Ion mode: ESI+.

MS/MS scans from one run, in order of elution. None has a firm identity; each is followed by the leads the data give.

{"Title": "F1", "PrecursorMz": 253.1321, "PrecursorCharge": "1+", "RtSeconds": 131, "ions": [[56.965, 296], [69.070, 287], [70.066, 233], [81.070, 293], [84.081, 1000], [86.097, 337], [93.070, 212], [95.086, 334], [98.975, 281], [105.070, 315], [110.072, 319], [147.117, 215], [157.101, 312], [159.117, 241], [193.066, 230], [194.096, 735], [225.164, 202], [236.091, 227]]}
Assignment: Low-mass fragments fit 159.117 C12H15+, 157.101 C12H13+, 105.070 C8H9+, 95.086 C7H11+, 86.097 C5H12N+, 84.081 C5H10N+, 81.070 C6H9+, 69.070 C5H9+. No confident formula. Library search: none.

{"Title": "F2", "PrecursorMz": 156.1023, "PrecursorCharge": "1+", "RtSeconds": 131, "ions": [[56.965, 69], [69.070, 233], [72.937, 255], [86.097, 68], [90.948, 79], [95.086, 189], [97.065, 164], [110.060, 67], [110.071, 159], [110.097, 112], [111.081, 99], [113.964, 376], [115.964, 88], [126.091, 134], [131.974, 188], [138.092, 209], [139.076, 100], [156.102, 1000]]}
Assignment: Mass differences fit NH3 to 139.076, H2O to 138.092, CH2O to 126.091, CH2O2 to 110.097. The ion is C8H14NO2+. Estimated probability 0.92.

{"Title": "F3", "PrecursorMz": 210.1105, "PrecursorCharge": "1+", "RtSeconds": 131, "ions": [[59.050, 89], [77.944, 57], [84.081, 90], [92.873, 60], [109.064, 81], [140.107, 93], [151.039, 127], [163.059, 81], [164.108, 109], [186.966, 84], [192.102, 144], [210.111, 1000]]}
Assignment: The ion is C9H17NNaO3+. Another ion of the same compound would help confirm this.
